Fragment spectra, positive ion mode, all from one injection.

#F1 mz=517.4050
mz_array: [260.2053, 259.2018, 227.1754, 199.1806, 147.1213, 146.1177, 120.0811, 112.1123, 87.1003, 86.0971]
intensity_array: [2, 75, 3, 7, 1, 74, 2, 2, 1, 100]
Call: Small ions: 146.1177 C7H16NO2+, 86.0971 C5H12N+. Often a marker: 86.0971 (leucine or isoleucine immonium); isomers are possible. Elutes at 214 s.

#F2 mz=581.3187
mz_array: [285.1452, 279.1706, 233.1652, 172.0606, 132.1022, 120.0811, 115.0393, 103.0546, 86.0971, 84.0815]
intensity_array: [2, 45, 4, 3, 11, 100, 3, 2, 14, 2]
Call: Small ions: 132.1022 C6H14NO2+, 120.0811 C8H10N+, 86.0971 C5H12N+. Often a marker: 120.0811 (phenylalanine immonium); isomers are possible. Ranked ion formulas (unconfirmed): C28H45N4O9+ (score 0.18, explains 97%). Elutes at 214 s.

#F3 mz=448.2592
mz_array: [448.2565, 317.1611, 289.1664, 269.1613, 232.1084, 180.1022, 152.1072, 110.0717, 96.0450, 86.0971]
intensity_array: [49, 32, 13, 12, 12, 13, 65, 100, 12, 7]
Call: Small ions: 152.1072 C9H14NO+, 96.0450 C5H6NO+, 86.0971 C5H12N+. Elutes at 218 s.

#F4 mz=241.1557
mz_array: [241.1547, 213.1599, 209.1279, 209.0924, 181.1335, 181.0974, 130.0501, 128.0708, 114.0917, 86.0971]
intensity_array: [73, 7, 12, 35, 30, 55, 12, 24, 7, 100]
ion: ["C12H21N2O3+ precursor", "C11H21N2O2+", "C11H17N2O2+", null, "C10H17N2O+", "C9H13N2O2+", "C5H8NO3+", "C6H10NO2+", "C6H12NO+", "C5H12N+"]
Call: Best ion formula, uncertain: C12H21N2O3+. This scan alone may not settle the call. Confidence 0.81. Elutes at 218 s.
Chance of each structure for C12H20N2O3 [M+H]+: Gallaecimonamide B, COC12CCCN1C(=O)C(CC(C)C)NC2=O: 0.15; Methylcordysinin A, COC1CCC2C(=O)NC(CC(C)C)C(=O)N12: 0.09; none of these: 0.76

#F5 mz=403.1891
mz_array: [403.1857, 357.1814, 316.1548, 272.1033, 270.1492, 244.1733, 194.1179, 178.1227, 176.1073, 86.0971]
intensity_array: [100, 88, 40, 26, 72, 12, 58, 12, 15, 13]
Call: Small ions: 86.0971 C5H12N+. Elutes at 219 s.

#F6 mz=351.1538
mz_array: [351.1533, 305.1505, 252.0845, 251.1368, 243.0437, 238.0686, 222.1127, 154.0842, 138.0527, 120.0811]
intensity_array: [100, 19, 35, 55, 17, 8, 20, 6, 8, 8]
ion: ["C15H24N2NaO6+ precursor", null, "C10H15NNaO5+", "C11H20N2NaO3+", null, "C9H13NNaO5+", "C12H16NO3+", "C6H13NNaO2+", "C5H9NNaO2+", "C8H10N+"]
Call: Ion C15H24N2NaO6+, likely [M+Na]+ of C15H24N2O6; structure open. This ion alone may not settle the call. Confidence 0.88. Elutes at 219 s.

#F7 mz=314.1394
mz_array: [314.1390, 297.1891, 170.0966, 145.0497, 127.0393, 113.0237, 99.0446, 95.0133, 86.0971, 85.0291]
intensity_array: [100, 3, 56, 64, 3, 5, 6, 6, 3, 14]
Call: Ranked ion formulas (unconfirmed): C18H20NO4+ (score 0.90, explains 90%). Top candidate: [M+H]+ of C18H19NO4. Assuming C18H20NO4+: fragment formulas: 170.0966 C12H12N+, 145.0497 C6H9O4+, 127.0393 C6H7O3+, 113.0237 C5H5O3+, 99.0446 C5H7O2+, 95.0133 C5H3O2+, 86.0971 C5H12N+, 85.0291 C4H5O2+. Elutes at 221 s.

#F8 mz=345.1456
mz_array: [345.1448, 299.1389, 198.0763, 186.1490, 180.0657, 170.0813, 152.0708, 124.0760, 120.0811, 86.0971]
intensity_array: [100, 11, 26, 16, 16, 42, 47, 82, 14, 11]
ion: ["C18H21N2O5+ precursor", "C17H19N2O3+", "C9H12NO4+", null, "C9H10NO3+", "C8H12NO3+", "C8H10NO2+", "C7H10NO+", "C8H10N+", "C5H12N+"]
Call: Best ion formula, uncertain: C18H21N2O5+. Confidence 0.86. Elutes at 222 s.

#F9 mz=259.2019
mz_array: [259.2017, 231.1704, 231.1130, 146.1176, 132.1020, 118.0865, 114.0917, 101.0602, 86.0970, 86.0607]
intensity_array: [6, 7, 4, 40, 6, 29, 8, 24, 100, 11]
ion: ["C13H27N2O3+ precursor", "C11H23N2O3+", null, "C7H16NO2+", "C6H14NO2+", "C5H12NO2+", "C6H12NO+", "C5H9O2+", "C5H12N+", "C4H8NO+"]
Call: [M+H]+ of C13H26N2O3; probably Leu-leu-ome, COC(=O)C(CC(C)C)NC(=O)C(N)CC(C)C or a near isomer. Confidence 0.74. Elutes at 222 s.
Chance of each structure for C13H26N2O3 [M+H]+: Leu-leu-ome, COC(=O)C(CC(C)C)NC(=O)C(N)CC(C)C: 0.49; none of these: 0.51

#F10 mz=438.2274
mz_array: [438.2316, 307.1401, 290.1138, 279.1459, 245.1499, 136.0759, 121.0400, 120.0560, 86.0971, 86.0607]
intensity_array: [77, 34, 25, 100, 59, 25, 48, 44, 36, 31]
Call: Small ions: 136.0759 C8H10NO+, 120.0560 C6H6N3+, 86.0971 C5H12N+, 86.0607 C4H8NO+. Often a marker: 136.0759 (tyrosine immonium), 86.0971 (leucine or isoleucine immonium); isomers are possible. Elutes at 223 s.

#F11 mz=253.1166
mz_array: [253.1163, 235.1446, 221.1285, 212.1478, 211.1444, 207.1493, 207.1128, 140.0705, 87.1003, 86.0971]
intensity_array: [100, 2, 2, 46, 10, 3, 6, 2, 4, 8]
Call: Ion formula C10H18N2NaO4+; adduct and structure open. This ion alone may not settle the call. Elutes at 227 s.

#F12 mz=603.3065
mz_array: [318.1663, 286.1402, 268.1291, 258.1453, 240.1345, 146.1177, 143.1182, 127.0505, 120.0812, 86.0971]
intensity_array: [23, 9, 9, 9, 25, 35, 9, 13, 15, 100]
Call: Small ions: 146.1177 C7H16NO2+, 143.1182 C7H15N2O+, 127.0505 C5H7N2O2+, 120.0812 C8H10N+, 86.0971 C5H12N+. Often a marker: 86.0971 (leucine or isoleucine immonium); isomers are possible. Elutes at 227 s.

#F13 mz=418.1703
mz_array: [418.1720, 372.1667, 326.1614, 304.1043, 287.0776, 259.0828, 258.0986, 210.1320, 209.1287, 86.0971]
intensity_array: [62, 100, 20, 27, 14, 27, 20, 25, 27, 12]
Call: Small ions: 86.0971 C5H12N+. Elutes at 228 s.

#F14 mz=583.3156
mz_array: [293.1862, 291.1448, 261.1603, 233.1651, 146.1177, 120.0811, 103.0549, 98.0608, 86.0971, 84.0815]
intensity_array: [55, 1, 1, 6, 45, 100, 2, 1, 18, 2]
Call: Small ions: 146.1177 C7H16NO2+, 120.0811 C8H10N+, 86.0971 C5H12N+. Often a marker: 120.0811 (phenylalanine immonium), 86.0971 (leucine or isoleucine immonium); isomers are possible. Elutes at 230 s.

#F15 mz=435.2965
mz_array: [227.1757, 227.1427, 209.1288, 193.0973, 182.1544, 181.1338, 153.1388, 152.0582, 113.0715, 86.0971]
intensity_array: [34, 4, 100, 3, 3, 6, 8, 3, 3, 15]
ion: ["C12H23N2O2+", null, "C11H17N2O2+", null, null, "C10H17N2O+", "C9H17N2+", null, null, "C5H12N+"]
Call: Best ion formula, uncertain: C23H39N4O4+. This ion alone may not settle the call. Confidence 0.70. Elutes at 231 s.

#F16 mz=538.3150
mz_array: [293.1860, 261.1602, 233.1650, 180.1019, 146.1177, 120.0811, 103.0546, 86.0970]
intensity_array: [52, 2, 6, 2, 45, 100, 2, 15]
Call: Small ions: 120.0811 C8H10N+, 86.0970 C5H12N+. Often a marker: 120.0811 (phenylalanine immonium), 86.0970 (leucine or isoleucine immonium); isomers are possible. Elutes at 231 s.

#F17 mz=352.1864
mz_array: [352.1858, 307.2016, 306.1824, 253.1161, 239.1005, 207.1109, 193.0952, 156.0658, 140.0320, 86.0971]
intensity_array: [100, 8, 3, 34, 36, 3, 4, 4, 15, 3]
ion: ["C15H27N3NaO5+ precursor", null, null, "C10H18N2NaO4+", "C9H16N2NaO4+", "C9H16N2NaO2+", "C8H14N2NaO2+", "C7H10NO3+", "C4H7NNaO3+", "C5H12N+"]
Call: Best ion formula, uncertain: C15H27N3NaO5+. Confidence 0.71. Elutes at 232 s.

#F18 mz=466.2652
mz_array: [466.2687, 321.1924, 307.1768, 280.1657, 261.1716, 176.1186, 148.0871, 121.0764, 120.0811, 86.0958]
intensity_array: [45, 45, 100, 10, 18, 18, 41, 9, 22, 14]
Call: Small ions: 148.0871 C8H10N3+, 121.0764 C7H9N2+, 120.0811 C8H10N+. Often a marker: 120.0811 (phenylalanine immonium); isomers are possible. Elutes at 233 s.

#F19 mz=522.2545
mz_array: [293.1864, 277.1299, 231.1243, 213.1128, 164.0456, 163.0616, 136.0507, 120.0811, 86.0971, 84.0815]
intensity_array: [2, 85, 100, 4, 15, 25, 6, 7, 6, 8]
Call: Small ions: 120.0811 C8H10N+, 86.0971 C5H12N+, 84.0815 C5H10N+. Elutes at 233 s.

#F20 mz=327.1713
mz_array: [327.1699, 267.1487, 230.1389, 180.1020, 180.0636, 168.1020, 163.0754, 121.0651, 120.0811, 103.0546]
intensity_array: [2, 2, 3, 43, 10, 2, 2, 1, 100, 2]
ion: ["C19H23N2O3+ precursor", null, null, "C10H14NO2+", null, null, null, null, "C8H10N+", null]
Call: [M+H]+ of C19H22N2O3; probably COC(=O)C(Cc1ccccc1)NC(=O)C(N)Cc1ccccc1 or a near isomer. Class: Carboxylic acids and derivatives. Confidence 0.78. Elutes at 237 s.
Chance of each structure for C19H22N2O3 [M+H]+: COC(=O)C(Cc1ccccc1)NC(=O)C(N)Cc1ccccc1: 0.78; none of these: 0.22

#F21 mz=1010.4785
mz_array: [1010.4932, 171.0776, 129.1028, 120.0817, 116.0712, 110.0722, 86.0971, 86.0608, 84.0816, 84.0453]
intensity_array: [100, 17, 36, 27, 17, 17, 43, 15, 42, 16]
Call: Small ions: 129.1028 C6H13N2O+, 120.0817 C8H10N+, 116.0712 C5H10NO2+, 86.0971 C5H12N+, 86.0608 C4H8NO+, 84.0816 C5H10N+, 84.0453 C4H6NO+. Often a marker: 120.0817 (phenylalanine immonium), 86.0971 (leucine or isoleucine immonium), 84.0816 (lysine or pipecolate immonium); isomers are possible. Elutes at 238 s.

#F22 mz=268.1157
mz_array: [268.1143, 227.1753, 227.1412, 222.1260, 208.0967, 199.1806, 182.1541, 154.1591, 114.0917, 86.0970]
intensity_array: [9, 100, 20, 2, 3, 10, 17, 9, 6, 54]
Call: Ion formula C11H19NNaO5+; adduct and structure open. This ion alone may not settle the call. Some main peaks are unassigned, so the spectrum may be mixed. Elutes at 238 s.

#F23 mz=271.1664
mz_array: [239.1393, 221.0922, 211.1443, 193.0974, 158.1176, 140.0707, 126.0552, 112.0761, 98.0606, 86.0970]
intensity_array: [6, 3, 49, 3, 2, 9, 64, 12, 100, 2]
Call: Losses from the precursor: C2H4O2 to 211.1443. Small ions: 140.0707 C7H10NO2+, 126.0552 C6H8NO2+, 112.0761 C6H10NO+, 98.0606 C5H8NO+. Ranked ion formulas (unconfirmed): C13H23N2O4+ (score 0.44, explains 96%). Elutes at 239 s.

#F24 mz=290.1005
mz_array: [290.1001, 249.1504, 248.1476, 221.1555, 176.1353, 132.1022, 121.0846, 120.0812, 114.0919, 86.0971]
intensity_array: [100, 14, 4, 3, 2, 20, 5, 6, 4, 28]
ion: ["C13H17NNaO5+ precursor", null, null, null, null, "C6H14NO2+", null, "C8H10N+", "C6H12NO+", "C5H12N+"]
Call: Best ion formula, uncertain: C13H17NNaO5+. This ion alone may not settle the call. Confidence 0.85. Elutes at 242 s.

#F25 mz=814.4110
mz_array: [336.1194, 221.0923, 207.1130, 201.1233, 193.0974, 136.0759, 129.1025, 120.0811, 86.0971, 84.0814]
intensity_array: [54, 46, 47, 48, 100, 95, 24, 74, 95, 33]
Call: Small ions: 136.0759 C8H10NO+, 129.1025 C6H13N2O+, 120.0811 C8H10N+, 86.0971 C5H12N+, 84.0814 C5H10N+. Often a marker: 136.0759 (tyrosine immonium), 120.0811 (phenylalanine immonium), 86.0971 (leucine or isoleucine immonium); isomers are possible. Elutes at 245 s.

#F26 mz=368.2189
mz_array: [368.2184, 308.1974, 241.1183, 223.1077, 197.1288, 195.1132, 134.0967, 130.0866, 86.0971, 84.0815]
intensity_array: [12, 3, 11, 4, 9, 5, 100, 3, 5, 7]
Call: Ranked ion formulas (unconfirmed): C18H30N3O5+ (score 0.56, explains 92%). Top candidate: [M+H]+ of C18H29N3O5. Assuming C18H30N3O5+: fragments: 241.1183 C11H17N2O4+, 223.1077 C11H15N2O3+, 197.1288 C10H17N2O2+, 195.1132 C10H15N2O2+, 134.0967 C9H12N+, 86.0971 C5H12N+, 84.0815 C5H10N+. Elutes at 245 s.

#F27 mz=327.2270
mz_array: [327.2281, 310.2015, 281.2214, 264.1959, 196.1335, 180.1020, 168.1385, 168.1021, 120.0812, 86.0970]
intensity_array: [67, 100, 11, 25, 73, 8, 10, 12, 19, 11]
ion: ["C17H31N2O4+ precursor", "C17H28NO4+", null, "C16H26NO2+", "C11H18NO2+", "C10H14NO2+", "C10H18NO+", "C9H14NO2+", "C8H10N+", "C5H12N+"]
Call: Ion C17H31N2O4+, likely [M+H]+ of C17H30N2O4; structure open. Confidence 0.85. Elutes at 246 s.

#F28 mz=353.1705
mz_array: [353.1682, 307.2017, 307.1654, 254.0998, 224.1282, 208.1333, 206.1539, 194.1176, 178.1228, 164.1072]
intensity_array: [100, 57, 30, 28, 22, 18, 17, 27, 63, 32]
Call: Losses from the precursor: CH2O2 to 307.1654, C5H7NO3 to 224.1282. Elutes at 248 s.

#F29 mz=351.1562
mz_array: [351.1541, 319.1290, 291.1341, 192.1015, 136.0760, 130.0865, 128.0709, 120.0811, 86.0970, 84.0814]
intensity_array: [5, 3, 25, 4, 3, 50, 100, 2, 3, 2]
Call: Ranked ion formulas (unconfirmed): C17H23N2O6+ (score 0.70, explains 97%). Top candidate: [M+H]+ of C17H22N2O6. Assuming C17H23N2O6+: peaks explained: 291.1341 C15H19N2O4+, 130.0865 C6H12NO2+, 128.0709 C6H10NO2+. Elutes at 250 s.

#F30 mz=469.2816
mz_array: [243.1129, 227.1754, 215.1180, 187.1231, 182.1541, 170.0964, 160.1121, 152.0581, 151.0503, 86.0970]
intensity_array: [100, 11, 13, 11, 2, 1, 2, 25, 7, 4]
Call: Ranked ion formulas (unconfirmed): C26H37N4O4+ (score 0.23, explains 100%). Elutes at 252 s.

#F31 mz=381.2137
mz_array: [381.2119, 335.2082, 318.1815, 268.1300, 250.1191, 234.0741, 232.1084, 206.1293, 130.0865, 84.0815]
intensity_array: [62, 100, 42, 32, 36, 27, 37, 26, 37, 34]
ion: ["C18H29N4O5+ precursor", "C17H27N4O3+", "C17H24N3O3+", "C12H18N3O4+", "C12H16N3O3+", null, "C12H14N3O2+", "C11H16N3O+", "C6H12NO2+", "C5H10N+"]
Call: Best ion formula, uncertain: C18H29N4O5+. Confidence 0.76. Elutes at 253 s.

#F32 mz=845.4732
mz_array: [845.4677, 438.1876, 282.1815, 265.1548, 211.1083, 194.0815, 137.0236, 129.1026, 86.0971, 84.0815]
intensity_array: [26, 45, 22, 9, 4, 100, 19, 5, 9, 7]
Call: Small ions: 86.0971 C5H12N+, 84.0815 C5H10N+. Elutes at 255 s.

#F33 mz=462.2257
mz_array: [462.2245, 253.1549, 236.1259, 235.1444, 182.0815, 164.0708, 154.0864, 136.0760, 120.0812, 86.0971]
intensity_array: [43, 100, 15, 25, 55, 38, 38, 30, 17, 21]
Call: Small ions: 136.0760 C8H10NO+, 120.0812 C8H10N+, 86.0971 C5H12N+. Often a marker: 136.0760 (tyrosine immonium), 120.0812 (phenylalanine immonium), 86.0971 (leucine or isoleucine immonium); isomers are possible. Ranked ion formulas (unconfirmed): C23H32N3O7+ (score 0.11, explains 93%). Elutes at 258 s.

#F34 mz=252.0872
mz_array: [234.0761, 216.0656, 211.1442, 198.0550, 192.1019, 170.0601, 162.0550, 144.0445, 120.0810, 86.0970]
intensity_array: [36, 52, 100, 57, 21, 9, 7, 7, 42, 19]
ion: ["C12H12NO4+", "C12H10NO3+", null, "C12H8NO2+", null, "C11H8NO+", "C9H8NO2+", "C9H6NO+", "C8H10N+", null]
Call: Best ion formula, uncertain: C12H14NO5+. Confidence 0.63. Elutes at 258 s.

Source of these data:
Species: Alteromonas
MS platform: Q Exactive
Extract: PPL SPE, acidified to pH 2
Genotype: wild type
Medium: iron-supplemented medium
Data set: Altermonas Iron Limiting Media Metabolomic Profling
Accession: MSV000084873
